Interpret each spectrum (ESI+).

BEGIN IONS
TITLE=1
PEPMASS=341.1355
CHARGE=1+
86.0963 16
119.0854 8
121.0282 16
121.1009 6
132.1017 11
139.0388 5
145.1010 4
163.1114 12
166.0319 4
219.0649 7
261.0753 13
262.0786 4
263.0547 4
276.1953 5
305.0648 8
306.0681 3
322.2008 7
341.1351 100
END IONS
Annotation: Small ions: 163.1114 C11H15O+, 145.1010 C11H13+, 139.0388 C7H7O3+, 132.1017 C6H14NO2+, 119.0854 C9H11+, 86.0963 C5H12N+. Possible markers: 86.0963 (leucine or isoleucine immonium). Elutes at 219 s.

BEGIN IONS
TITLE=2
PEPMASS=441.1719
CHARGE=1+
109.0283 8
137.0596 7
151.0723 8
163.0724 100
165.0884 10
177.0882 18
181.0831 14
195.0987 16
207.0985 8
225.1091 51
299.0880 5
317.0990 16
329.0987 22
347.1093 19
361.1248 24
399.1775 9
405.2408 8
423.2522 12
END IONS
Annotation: Small ions: 137.0596 C8H9O2+, 109.0283 C6H5O2+. Formula candidates: C19H30NaO10+, score 0.26. Elutes at 220 s.

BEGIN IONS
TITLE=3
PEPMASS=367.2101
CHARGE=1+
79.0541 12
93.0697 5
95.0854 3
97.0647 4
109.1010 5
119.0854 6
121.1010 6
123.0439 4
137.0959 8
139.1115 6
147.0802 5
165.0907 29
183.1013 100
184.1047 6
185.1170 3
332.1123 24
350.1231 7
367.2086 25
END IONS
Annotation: Ion formula probably C20H31O6+. A better scan would help confirm this. Confidence 0.85. Elutes at 221 s.
Assigned peaks: 367.2086: C20H31O6+ (precursor); 183.1013: C10H15O3+; 165.0907: C10H13O2+; 147.0802: C10H11O+; 139.1115: C9H15O+; 137.0959: C9H13O+; 119.0854: C9H11+; 109.1010: C8H13+; 97.0647: C6H9O+; 93.0697: C7H9+; 79.0541: C6H7+

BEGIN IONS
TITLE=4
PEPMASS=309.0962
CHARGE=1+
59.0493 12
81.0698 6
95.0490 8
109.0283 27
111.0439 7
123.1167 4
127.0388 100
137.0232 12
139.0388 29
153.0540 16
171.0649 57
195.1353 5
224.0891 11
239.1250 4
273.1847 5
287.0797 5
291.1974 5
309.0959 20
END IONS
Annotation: C15H17O7+; most likely C15H16O7 as [M+H]+. No structure assigned. Confidence 0.83. Elutes at 222 s.
Assigned peaks: 309.0959: C15H17O7+ (precursor); 171.0649: C8H11O4+; 153.0540: C8H9O3+; 139.0388: C7H7O3+; 137.0232: C7H5O3+; 127.0388: C6H7O3+; 111.0439: C6H7O2+; 109.0283: C6H5O2+; 95.0490: C6H7O+; 81.0698: C6H9+; 59.0493: C3H7O+

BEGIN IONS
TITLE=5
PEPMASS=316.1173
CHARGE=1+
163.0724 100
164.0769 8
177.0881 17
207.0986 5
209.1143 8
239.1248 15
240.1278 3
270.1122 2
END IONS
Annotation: Ion formula C17H18NO5+; adduct and structure open. Another ion of the same compound would help confirm this. Much of the strong signal is not assigned to this ion. Elutes at 224 s.

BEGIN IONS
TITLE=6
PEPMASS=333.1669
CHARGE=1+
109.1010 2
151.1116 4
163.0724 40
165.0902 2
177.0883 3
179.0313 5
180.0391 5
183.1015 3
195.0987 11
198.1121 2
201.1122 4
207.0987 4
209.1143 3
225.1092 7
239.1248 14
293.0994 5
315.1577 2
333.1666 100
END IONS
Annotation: Ion formula probably C17H26NaO5+. Confidence 0.63. Elutes at 225 s.
Assigned peaks: 333.1666: C17H26NaO5+ (precursor); 239.1248: C11H20NaO4+ loss of C6H6O; 225.1092: C10H18NaO4+; 209.1143: C10H18NaO3+; 207.0987: C10H16NaO3+; 201.1122: C10H17O4+; 195.0987: C9H16NaO3+; 183.1015: C10H15O3+; 179.0313: C7H8NaO4+; 177.0883: C9H14NaO2+; 165.0902: C10H13O2+; 163.0724: C8H12NaO2+; 151.1116: C10H15O+; 109.1010: C8H13+

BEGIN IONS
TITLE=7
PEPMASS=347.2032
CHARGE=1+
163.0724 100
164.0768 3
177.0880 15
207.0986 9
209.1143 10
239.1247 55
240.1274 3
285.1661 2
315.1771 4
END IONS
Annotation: Tentatively COCNc1nc(N(COC)COC)nc(N(COC)COC)n1 (C13H26N6O5, [M+H]+). Class: Triazines. Confidence 0.69. Elutes at 225 s.
Assigned peaks: 177.0880: C7H9N6+; 163.0724: C6H7N6+
Candidates for C13H26N6O5 [M+H]+, with the chance of each: COCNc1nc(N(COC)COC)nc(N(COC)COC)n1 69%; not listed 31%

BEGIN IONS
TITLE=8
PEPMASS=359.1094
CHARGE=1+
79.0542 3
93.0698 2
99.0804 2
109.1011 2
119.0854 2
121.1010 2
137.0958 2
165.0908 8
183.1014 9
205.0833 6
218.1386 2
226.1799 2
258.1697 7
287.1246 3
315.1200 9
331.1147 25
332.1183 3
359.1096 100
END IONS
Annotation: C17H20NaO7+; most likely C17H20O7 as [M+Na]+. No structure assigned. Confidence 0.74. Elutes at 226 s.
Assigned peaks: 359.1096: C17H20NaO7+ (precursor); 331.1147: C16H20NaO6+ loss of CO; 315.1200: C16H20NaO5+ loss of CO2; 287.1246: C15H20NaO4+ loss of C2O3; 205.0833: C10H14NaO3+; 183.1014: C10H15O3+; 165.0908: C10H13O2+; 137.0958: C9H13O+; 119.0854: C9H11+; 109.1011: C8H13+; 99.0804: C6H11O+; 93.0698: C7H9+; 79.0542: C6H7+

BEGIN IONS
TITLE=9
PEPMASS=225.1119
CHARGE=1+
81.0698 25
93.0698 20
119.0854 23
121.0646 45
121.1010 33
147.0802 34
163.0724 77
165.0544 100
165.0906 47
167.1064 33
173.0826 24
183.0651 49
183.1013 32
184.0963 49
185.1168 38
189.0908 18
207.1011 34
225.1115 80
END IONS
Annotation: C12H17O4+; most likely C12H16O4 as [M+H]+. No structure assigned. Confidence 0.84. Elutes at 227 s.
Assigned peaks: 225.1115: C12H17O4+ (precursor); 207.1011: C12H15O3+ loss of H2O; 189.0908: C12H13O2+ loss of 2 H2O; 183.1013: C10H15O3+ loss of C2H2O; 183.0651: C9H11O4+ loss of C3H6; 167.1064: C10H15O2+ loss of C2H2O2; 165.0906: C10H13O2+ loss of C2H4O2; 165.0544: C9H9O3+ loss of C3H8O; 147.0802: C10H11O+ loss of C2H6O3; 121.0646: C8H9O+; 119.0854: C9H11+; 93.0698: C7H9+; 81.0698: C6H9+
Candidates for C12H16O4 [M+H]+, with the chance of each: CC=CC1OC2CC(C)OC(=O)C2=CC1O 11%; CC=CC1CC(O)=C2C(=O)OC(C)CC2O1 (in silico) 5%; CC1CCCC(=O)CC=CC(=O)CC(=O)O1 (in silico) 3%; not listed 81%

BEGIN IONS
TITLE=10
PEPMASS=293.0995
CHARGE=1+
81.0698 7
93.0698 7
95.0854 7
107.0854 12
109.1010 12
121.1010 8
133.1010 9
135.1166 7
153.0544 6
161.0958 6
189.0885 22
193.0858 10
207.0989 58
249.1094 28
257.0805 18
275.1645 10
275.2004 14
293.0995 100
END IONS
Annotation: Ion formula probably C13H18NaO6+. Confidence 0.72. Elutes at 227 s.
Assigned peaks: 293.0995: C13H18NaO6+ (precursor); 249.1094: C12H18NaO4+ loss of CO2; 207.0989: C10H16NaO3+ loss of C3H2O3; 193.0858: C11H13O3+; 189.0885: C10H14NaO2+; 161.0958: C11H13O+; 153.0544: C8H9O3+; 135.1166: C10H15+; 133.1010: C10H13+; 109.1010: C8H13+; 107.0854: C8H11+; 95.0854: C7H11+; 93.0698: C7H9+; 81.0698: C6H9+

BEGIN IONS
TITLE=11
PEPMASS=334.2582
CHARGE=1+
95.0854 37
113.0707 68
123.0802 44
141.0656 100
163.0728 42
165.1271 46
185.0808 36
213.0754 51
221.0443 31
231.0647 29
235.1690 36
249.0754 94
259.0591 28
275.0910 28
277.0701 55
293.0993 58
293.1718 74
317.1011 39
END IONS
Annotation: Ion formula probably C17H36NO5+. Another ion of the same compound would help confirm this. Much of the strong signal is not assigned to this ion. Elutes at 228 s.

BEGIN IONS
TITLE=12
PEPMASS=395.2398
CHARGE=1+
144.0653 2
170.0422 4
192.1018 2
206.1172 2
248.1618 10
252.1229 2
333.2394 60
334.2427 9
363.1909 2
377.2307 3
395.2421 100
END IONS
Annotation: C20H36NaO6+; most likely C20H36O6 as [M+Na]+. No structure assigned. Confidence 0.86. Elutes at 228 s.
Assigned peaks: 395.2421: C20H36NaO6+ (precursor); 333.2394: C19H34NaO3+ loss of CH2O3
Candidates for C20H36O6 [M+Na]+, with the chance of each: CCC1OC(=O)C(C)C(O)C(C)C(O)C(C)CC(C)C(=O)CC(O)C1C 14%; CCC1OC(=O)CC(O)C(C)C(O)C(C)CC(C)C(=O)C(C)C(O)C1C 13%; 8,8a-Deoxyoleandolide, CC1CC(C)C(O)C(C)C(O)C(C)C(=O)OC(C)C(C)C(O)C(C)C1=O 12%; not listed 61%

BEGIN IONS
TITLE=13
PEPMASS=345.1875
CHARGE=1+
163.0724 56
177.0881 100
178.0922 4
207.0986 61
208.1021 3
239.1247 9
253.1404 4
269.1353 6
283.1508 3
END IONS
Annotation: Ion formula probably C15H30NaO7+. Another ion of the same compound would help confirm this. Confidence 0.79. Elutes at 229 s.
Assigned peaks: 269.1353: C12H22NaO5+ loss of C3H8O2; 239.1247: C11H20NaO4+

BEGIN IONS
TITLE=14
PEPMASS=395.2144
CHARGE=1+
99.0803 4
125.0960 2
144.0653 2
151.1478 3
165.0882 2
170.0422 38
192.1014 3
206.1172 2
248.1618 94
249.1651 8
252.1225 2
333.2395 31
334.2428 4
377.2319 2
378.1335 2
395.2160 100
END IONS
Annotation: Ion formula probably C18H32N2NaO6+. Confidence 0.53. Elutes at 230 s.
Assigned peaks: 395.2160: C18H32N2NaO6+ (precursor); 248.1618: C13H23NNaO2+; 170.0422: C5H9NNaO4+

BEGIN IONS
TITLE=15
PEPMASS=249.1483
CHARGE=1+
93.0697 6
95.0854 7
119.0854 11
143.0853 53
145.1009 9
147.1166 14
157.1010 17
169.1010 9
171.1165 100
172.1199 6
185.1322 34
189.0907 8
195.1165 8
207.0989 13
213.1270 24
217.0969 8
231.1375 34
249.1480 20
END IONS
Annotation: Ion formula probably C15H21O3+. A better scan would help confirm this. Confidence 0.76. Elutes at 230 s.
Assigned peaks: 249.1480: C15H21O3+ (precursor); 231.1375: C15H19O2+ loss of H2O; 213.1270: C15H17O+ loss of 2 H2O; 195.1165: C15H15+ loss of 3 H2O; 189.0907: C12H13O2+ loss of C3H8O; 185.1322: C14H17+ loss of CH2O2 + H2O; 171.1165: C13H15+ loss of C2H6O3; 169.1010: C13H13+ loss of C2H8O3; 157.1010: C12H13+ loss of C3H8O3; 147.1166: C11H15+; 145.1009: C11H13+; 143.0853: C11H11+; 119.0854: C9H11+; 95.0854: C7H11+; 93.0697: C7H9+

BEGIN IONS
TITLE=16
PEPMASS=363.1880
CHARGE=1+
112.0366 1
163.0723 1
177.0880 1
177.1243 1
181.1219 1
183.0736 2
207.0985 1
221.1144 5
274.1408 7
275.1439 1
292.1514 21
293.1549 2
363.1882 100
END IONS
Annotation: Ion formula probably C17H28N2NaO5+. Confidence 0.68. Elutes at 231 s.
Assigned peaks: 363.1882: C17H28N2NaO5+ (precursor); 292.1514: C14H23NNaO4+ loss of C3H5NO; 274.1408: C14H21NNaO3+ loss of C3H7NO2; 221.1144: C11H18NaO3+; 207.0985: C10H16NaO3+; 183.0736: C6H12N2NaO3+; 181.1219: C11H17O2+; 163.0723: C8H12NaO2+; 112.0366: C3H7NNaO2+

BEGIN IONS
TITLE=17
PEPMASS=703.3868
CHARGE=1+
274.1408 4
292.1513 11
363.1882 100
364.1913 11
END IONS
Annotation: C34H56N4NaO10+; most likely C17H28N2O5 as [2M+Na]+. No structure assigned. Another ion of the same compound would help confirm this. Confidence 0.86. Elutes at 232 s.
Assigned peaks: 363.1882: C17H28N2NaO5+; 292.1513: C14H23NNaO4+

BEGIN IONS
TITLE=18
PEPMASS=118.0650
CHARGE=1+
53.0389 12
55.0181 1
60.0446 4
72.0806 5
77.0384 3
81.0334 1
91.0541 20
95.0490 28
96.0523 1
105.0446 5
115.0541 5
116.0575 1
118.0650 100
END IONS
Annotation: Ion formula C8H8N+; adduct and structure open. A better scan would help confirm this. Elutes at 234 s.

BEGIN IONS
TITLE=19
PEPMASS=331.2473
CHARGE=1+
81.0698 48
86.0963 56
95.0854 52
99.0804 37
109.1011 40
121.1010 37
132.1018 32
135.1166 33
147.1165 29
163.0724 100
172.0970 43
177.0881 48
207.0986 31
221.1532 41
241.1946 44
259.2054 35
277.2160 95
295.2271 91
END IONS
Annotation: Losses from the precursor: 2 H2O to 295.2271, 3 H2O to 277.2160. Small ions: 109.1011 C8H13+, 99.0804 C6H11O+, 95.0854 C7H11+, 86.0963 C5H12N+, 81.0698 C6H9+. Possible markers: 86.0963 (leucine or isoleucine immonium). Elutes at 235 s.

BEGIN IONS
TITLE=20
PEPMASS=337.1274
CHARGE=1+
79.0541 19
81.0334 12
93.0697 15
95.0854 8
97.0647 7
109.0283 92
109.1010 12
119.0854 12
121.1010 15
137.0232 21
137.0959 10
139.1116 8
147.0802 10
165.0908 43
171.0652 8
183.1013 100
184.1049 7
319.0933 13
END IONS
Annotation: Ion formula probably C17H21O7+. Confidence 0.56. Elutes at 235 s.
Assigned peaks: 183.1013: C10H15O3+; 171.0652: C8H11O4+; 165.0908: C10H13O2+; 147.0802: C10H11O+; 139.1116: C9H15O+; 137.0959: C9H13O+; 137.0232: C7H5O3+; 119.0854: C9H11+; 109.1010: C8H13+; 109.0283: C6H5O2+; 97.0647: C6H9O+; 95.0854: C7H11+; 93.0697: C7H9+; 81.0334: C5H5O+; 79.0541: C6H7+

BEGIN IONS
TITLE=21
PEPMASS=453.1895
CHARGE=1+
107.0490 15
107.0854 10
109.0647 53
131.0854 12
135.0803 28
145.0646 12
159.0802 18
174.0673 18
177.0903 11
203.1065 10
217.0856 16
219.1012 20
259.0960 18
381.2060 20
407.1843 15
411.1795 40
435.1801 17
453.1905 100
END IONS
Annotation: C26H29O7+; most likely C26H28O7 as [M+H]+. No structure assigned. Confidence 0.84. Elutes at 236 s.
Assigned peaks: 453.1905: C26H29O7+ (precursor); 435.1801: C26H27O6+ loss of H2O; 411.1795: C24H27O6+ loss of C2H2O; 407.1843: C25H27O5+ loss of CH2O2; 381.2060: C24H29O4+ loss of C2O3; 259.0960: C15H15O4+; 219.1012: C13H15O3+; 217.0856: C13H13O3+; 203.1065: C13H15O2+; 177.0903: C11H13O2+; 174.0673: C11H10O2+•; 159.0802: C11H11O+; 145.0646: C10H9O+; 135.0803: C9H11O+; 131.0854: C10H11+; 109.0647: C7H9O+; 107.0854: C8H11+; 107.0490: C7H7O+

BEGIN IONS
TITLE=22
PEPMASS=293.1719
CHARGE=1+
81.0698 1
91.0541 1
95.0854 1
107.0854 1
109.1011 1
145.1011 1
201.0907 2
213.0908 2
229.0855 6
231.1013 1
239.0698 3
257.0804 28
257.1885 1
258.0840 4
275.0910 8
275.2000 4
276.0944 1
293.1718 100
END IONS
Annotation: Ion formula probably C15H26NaO4+. Elutes at 237 s.

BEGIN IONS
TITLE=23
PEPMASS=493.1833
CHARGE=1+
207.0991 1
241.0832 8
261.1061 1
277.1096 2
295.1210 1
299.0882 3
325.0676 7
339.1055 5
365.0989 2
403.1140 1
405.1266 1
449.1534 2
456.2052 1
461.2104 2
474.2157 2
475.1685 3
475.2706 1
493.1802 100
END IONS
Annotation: Unknown. Elutes at 238 s.

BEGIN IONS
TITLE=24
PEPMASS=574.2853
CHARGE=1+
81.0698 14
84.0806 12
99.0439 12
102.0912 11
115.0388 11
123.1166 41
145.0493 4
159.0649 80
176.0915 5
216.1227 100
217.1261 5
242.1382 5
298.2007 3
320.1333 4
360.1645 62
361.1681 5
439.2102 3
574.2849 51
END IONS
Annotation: Ion formula probably C27H44NO12+. Confidence 0.78. Elutes at 238 s.
Assigned peaks: 574.2849: C27H44NO12+ (precursor); 360.1645: C16H26NO8+; 242.1382: C12H20NO4+; 216.1227: C10H18NO4+; 176.0915: C7H14NO4+; 159.0649: C7H11O4+; 145.0493: C6H9O4+; 123.1166: C9H15+; 115.0388: C5H7O3+; 102.0912: C5H12NO+; 99.0439: C5H7O2+; 84.0806: C5H10N+; 81.0698: C6H9+

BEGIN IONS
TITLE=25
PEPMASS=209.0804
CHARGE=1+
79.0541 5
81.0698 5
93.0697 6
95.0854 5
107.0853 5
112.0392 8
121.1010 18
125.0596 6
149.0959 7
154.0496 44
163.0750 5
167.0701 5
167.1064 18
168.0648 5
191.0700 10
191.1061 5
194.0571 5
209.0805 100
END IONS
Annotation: C11H13O4+; most likely C11H12O4 as [M+H]+. No structure assigned. Confidence 0.90. Elutes at 238 s.
Assigned peaks: 209.0805: C11H13O4+ (precursor); 194.0571: C10H10O4+•; 191.0700: C11H11O3+ loss of H2O; 167.0701: C9H11O3+ loss of C2H2O; 163.0750: C10H11O2+ loss of CH2O2; 125.0596: C7H9O2+ loss of C4H4O2; 107.0853: C8H11+; 95.0854: C7H11+; 93.0697: C7H9+; 81.0698: C6H9+; 79.0541: C6H7+

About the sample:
Species: Alternaria
MS platform: Q Exactive
Time: 3 weeks
Method: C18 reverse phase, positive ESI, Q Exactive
Extract: ethyl acetate
Material: fungal culture extract
Study: Chemical and Genetic Fungal Diversity
Keywords: LCMS, ALTERNARIA
Accession: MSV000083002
